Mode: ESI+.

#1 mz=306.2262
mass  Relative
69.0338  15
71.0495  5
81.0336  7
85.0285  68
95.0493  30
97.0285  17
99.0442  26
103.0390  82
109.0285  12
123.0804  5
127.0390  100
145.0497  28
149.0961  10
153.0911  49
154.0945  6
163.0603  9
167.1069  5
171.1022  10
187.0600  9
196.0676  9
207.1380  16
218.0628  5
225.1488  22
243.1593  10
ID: Ion formula probably C15H32NO5+. It comes off at 87 s.
Fragment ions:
243.1593: C13H23O4+
225.1488: C13H21O3+
207.1380: C13H19O2+
167.1069: C10H15O2+
163.0603: C6H11O5+
153.0911: C9H13O2+
149.0961: C10H13O+
145.0497: C6H9O4+
127.0390: C6H7O3+
123.0804: C8H11O+
109.0285: C6H5O2+
103.0390: C4H7O3+
99.0442: C5H7O2+
97.0285: C5H5O2+
95.0493: C6H7O+
85.0285: C4H5O2+
81.0336: C5H5O+
71.0495: C4H7O+
69.0338: C4H5O+

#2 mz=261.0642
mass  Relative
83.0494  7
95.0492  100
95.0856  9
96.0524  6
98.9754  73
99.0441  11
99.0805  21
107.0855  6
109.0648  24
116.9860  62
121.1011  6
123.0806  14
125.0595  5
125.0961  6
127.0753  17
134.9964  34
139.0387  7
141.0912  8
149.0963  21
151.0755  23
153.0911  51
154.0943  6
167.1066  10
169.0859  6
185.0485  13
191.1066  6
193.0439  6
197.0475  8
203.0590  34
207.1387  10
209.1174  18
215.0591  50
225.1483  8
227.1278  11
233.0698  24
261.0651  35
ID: Likely calcium adduct ion: CaC9H17O6+. It comes off at 87 s.

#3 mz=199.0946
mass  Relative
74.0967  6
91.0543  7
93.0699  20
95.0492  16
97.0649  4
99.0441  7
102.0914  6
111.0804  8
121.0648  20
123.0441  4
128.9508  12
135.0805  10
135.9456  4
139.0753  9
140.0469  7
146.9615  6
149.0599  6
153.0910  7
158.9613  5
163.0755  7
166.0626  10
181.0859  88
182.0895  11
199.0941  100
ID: Small ions: 93.0699 C7H9+, 91.0543 C7H7+. It comes off at 87 s.

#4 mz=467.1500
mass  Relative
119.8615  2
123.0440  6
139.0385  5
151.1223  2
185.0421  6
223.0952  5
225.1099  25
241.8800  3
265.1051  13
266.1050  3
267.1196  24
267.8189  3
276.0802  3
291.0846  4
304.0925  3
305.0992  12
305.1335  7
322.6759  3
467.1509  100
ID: Ion formula probably C20H28NaO11+. A better scan would help confirm this. It comes off at 87 s.
Fragment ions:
467.1509: precursor
305.0992: C14H18NaO6+
304.0925: C14H17NaO6+•
267.1196: C12H20NaO5+
265.1051: C12H18NaO5+
225.1099: C10H18NaO4+
185.0421: C6H10NaO5+
139.0385: C7H7O3+
123.0440: C7H7O2+

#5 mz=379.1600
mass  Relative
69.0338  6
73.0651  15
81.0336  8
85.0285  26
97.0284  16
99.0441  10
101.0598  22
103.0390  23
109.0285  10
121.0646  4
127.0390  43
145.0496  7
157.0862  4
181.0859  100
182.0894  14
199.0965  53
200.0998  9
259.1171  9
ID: C16H27O10+; most likely C16H26O10 as [M+H]+. No structure assigned. It comes off at 89 s.
Fragment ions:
259.1171: C12H19O6+
199.0965: C10H15O4+
181.0859: C10H13O3+
157.0862: C8H13O3+
145.0496: C6H9O4+
127.0390: C6H7O3+
121.0646: C8H9O+
109.0285: C6H5O2+
103.0390: C4H7O3+
101.0598: C5H9O2+
99.0441: C5H7O2+
97.0284: C5H5O2+
85.0285: C4H5O2+
81.0336: C5H5O+
73.0651: C4H9O+
69.0338: C4H5O+

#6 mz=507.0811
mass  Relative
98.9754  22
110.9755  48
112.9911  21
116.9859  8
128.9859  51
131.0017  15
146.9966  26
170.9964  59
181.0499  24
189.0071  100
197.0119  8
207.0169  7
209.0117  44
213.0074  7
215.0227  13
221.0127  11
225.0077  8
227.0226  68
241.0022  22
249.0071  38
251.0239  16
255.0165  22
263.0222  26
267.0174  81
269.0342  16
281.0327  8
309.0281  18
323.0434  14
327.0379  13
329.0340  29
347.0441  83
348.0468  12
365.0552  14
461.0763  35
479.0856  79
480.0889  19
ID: Likely metal adduct ion. It comes off at 89 s.

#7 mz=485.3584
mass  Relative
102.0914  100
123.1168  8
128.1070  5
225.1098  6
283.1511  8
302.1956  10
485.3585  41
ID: [M+H]+ of C26H48N2O6, probably CC1(C)CC(OC(=O)CCC(=O)OC2CC(C)(C)N(CCO)C(C)(C)C2)CC(C)(C)N1CCO. Class: Piperidines. It comes off at 89 s.
Fragment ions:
485.3585: precursor
302.1956: C15H28NO5+
128.1070: C7H14NO+
123.1168: C9H15+
102.0914: C5H12NO+
Candidates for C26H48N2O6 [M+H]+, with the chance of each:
0.72 CC1(C)CC(OC(=O)CCC(=O)OC2CC(C)(C)N(CCO)C(C)(C)C2)CC(C)(C)N1CCO
0.04 CCON1C(C)(C)CC(OC(=O)CCC(=O)OC2CC(C)(C)N(OCC)C(C)(C)C2)CC1(C)C
0.24 not listed

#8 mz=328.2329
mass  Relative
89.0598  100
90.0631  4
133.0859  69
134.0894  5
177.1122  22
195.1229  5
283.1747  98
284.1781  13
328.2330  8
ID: [M+NH4]+ of C14H30O7; best candidate, uncertain: CCOCCOCCOCCOCCOCCOCCO. Class: Organooxygen compounds. It comes off at 94 s.
Fragment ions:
328.2330: precursor
283.1747: C12H27O7+
195.1229: C8H19O5+
177.1122: C8H17O4+
133.0859: C6H13O3+
89.0598: C4H9O2+
Candidates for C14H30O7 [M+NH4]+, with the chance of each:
0.63 CCOCCOCCOCCOCCOCCOCCO
0.37 not listed

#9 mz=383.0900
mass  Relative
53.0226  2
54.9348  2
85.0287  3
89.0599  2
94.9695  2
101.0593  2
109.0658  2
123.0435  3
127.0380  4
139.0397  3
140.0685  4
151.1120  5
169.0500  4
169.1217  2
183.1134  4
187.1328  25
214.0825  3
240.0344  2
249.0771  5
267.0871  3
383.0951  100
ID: Small ions: 139.0397 C7H7O3+, 109.0658 C7H9O+, 89.0599 C4H9O2+, 85.0287 C4H5O2+. It comes off at 94 s.

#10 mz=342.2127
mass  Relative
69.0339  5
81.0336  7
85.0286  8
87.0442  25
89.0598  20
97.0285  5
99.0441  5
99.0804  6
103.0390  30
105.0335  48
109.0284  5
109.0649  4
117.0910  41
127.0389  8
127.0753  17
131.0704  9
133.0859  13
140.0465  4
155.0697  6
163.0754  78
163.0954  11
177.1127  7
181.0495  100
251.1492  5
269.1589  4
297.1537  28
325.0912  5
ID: C14H32NO8+; most likely C14H28O8 as [M+NH4]+. No structure assigned. A better scan would help confirm this. It comes off at 95 s.
Fragment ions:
297.1537: C12H25O8+
269.1589: C11H25O7+
251.1492: C11H23O6+
181.0495: C9H9O4+
177.1127: C8H17O4+
163.0954: C7H15O4+
163.0754: C10H11O2+
155.0697: C8H11O3+
133.0859: C6H13O3+
131.0704: C6H11O3+
127.0753: C7H11O2+
127.0389: C6H7O3+
117.0910: C6H13O2+
109.0649: C7H9O+
109.0284: C6H5O2+
105.0335: C7H5O+
103.0390: C4H7O3+
99.0804: C6H11O+
99.0441: C5H7O2+
97.0285: C5H5O2+
89.0598: C4H9O2+
87.0442: C4H7O2+
85.0286: C4H5O2+
81.0336: C5H5O+
69.0339: C4H5O+
Candidates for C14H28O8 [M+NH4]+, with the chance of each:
0.10 CCOC(=O)COCCOCCOCCOCCOCCO
0.90 not listed

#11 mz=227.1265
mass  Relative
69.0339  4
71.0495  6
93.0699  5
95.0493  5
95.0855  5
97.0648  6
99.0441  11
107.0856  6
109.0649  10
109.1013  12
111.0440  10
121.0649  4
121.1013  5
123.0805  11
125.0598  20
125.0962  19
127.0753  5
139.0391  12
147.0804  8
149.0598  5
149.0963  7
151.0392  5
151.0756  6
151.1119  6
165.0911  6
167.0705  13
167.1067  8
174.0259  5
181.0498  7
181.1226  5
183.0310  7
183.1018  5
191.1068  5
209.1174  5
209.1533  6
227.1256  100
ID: Precursor loses C5H8O4 to 95.0855. Ranked ion formulas (unconfirmed): C12H19O4+ (score 0.79, explains 87%). Top candidate: [M+H]+ of C12H18O4. Assuming C12H19O4+: fragment formulas: 209.1174 C12H17O3+, 191.1068 C12H15O2+, 183.1018 C10H15O3+, 181.1226 C11H17O2+, 167.1067 C10H15O2+, 167.0705 C9H11O3+, 165.0911 C10H13O2+, 151.1119 C10H15O+, 151.0756 C9H11O2+, 149.0963 C10H13O+, 149.0598 C9H9O2+, 147.0804 C10H11O+, 139.0391 C7H7O3+, 127.0753 C7H11O2+, 125.0962 C8H13O+, 125.0598 C7H9O2+, 123.0805 C8H11O+, 121.1013 C9H13+, 121.0649 C8H9O+, 111.0440 C6H7O2+, 109.1013 C8H13+, 109.0649 C7H9O+, 107.0856 C8H11+, 99.0441 C5H7O2+, 97.0648 C6H9O+, 95.0855 C7H11+, 95.0493 C6H7O+, 93.0699 C7H9+, 71.0495 C4H7O+, 69.0339 C4H5O+. It comes off at 96 s.

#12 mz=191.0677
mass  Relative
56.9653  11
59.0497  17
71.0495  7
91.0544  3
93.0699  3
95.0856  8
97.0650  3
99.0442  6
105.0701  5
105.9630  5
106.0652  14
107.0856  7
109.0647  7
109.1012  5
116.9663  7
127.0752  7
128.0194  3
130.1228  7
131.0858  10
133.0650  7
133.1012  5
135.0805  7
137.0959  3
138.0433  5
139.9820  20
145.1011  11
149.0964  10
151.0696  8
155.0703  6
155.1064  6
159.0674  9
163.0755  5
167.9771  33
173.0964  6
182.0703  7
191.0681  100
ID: Composition C9H12NaO3+; not identified further. This ion alone may not settle the call. It comes off at 96 s.

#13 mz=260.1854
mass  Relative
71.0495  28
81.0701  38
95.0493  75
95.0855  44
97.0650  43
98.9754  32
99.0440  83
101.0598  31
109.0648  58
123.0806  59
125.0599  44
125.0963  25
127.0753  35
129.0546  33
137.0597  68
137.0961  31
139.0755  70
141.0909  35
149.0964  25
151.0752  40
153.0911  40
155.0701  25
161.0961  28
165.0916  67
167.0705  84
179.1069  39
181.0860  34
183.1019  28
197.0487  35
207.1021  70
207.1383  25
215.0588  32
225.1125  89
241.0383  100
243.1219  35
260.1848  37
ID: C13H26NO4+; most likely C13H22O4 as [M+NH4]+. No structure assigned. It comes off at 96 s.
Fragment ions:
260.1848: precursor
207.1383: C13H19O2+
183.1019: C10H15O3+
179.1069: C11H15O2+
165.0916: C10H13O2+
161.0961: C11H13O+
149.0964: C10H13O+
141.0909: C8H13O2+
139.0755: C8H11O2+
137.0961: C9H13O+
137.0597: C8H9O2+
129.0546: C6H9O3+
127.0753: C7H11O2+
125.0963: C8H13O+
125.0599: C7H9O2+
123.0806: C8H11O+
109.0648: C7H9O+
101.0598: C5H9O2+
99.0440: C5H7O2+
97.0650: C6H9O+
95.0855: C7H11+
95.0493: C6H7O+
81.0701: C6H9+
71.0495: C4H7O+

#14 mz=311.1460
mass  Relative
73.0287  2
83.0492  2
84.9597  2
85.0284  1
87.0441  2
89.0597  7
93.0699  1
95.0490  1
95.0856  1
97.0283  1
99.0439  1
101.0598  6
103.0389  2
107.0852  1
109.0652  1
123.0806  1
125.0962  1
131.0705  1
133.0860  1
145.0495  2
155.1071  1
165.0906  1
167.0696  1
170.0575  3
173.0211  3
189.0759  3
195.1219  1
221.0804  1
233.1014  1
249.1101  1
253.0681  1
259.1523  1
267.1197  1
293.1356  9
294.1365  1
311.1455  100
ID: Ion formula probably C14H24NaO6+. A better scan would help confirm this. It comes off at 97 s.
Fragment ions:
311.1455: precursor
293.1356: C14H22NaO5+
267.1197: C12H20NaO5+
253.0681: C10H14NaO6+
249.1101: C12H18NaO4+
233.1014: C10H17O6+
195.1219: C8H19O5+
189.0759: C8H13O5+
170.0575: C8H10O4+•
167.0696: C9H11O3+
165.0906: C10H13O2+
155.1071: C9H15O2+
145.0495: C6H9O4+
133.0860: C6H13O3+
131.0705: C6H11O3+
125.0962: C8H13O+
123.0806: C8H11O+
109.0652: C7H9O+
107.0852: C8H11+
103.0389: C4H7O3+
101.0598: C5H9O2+
99.0439: C5H7O2+
97.0283: C5H5O2+
95.0856: C7H11+
95.0490: C6H7O+
93.0699: C7H9+
89.0597: C4H9O2+
87.0441: C4H7O2+
85.0284: C4H5O2+
83.0492: C5H7O+
73.0287: C3H5O2+

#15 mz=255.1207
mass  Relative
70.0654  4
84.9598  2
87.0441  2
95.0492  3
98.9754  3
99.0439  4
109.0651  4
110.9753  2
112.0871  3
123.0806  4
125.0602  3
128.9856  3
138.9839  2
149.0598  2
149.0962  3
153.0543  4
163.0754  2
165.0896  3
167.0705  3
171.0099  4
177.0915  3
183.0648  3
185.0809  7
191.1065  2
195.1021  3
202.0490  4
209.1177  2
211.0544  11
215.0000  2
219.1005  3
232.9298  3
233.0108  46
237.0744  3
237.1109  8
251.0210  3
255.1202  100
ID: Precursor loses H2O to 237.1109. Small ions: 87.0441 C4H7O2+, 70.0654 C4H8N+. It comes off at 97 s.

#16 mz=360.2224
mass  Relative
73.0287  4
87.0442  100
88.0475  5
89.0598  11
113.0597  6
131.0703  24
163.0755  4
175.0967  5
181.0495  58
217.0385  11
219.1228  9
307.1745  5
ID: Ion formula probably C14H34NO9+. It comes off at 98 s.
Fragment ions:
307.1745: C14H27O7+
181.0495: C9H9O4+
175.0967: C8H15O4+
163.0755: C10H11O2+
131.0703: C6H11O3+
113.0597: C6H9O2+
89.0598: C4H9O2+
87.0442: C4H7O2+
73.0287: C3H5O2+

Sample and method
Species: Homo sapiens
Acquired on: Q Exactive
Study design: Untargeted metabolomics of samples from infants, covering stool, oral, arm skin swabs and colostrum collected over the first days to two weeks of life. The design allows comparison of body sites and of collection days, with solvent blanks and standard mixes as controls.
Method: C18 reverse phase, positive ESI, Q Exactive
Time: day 6
Material: arm skin swab
Extract: ethanol-water (9:1)
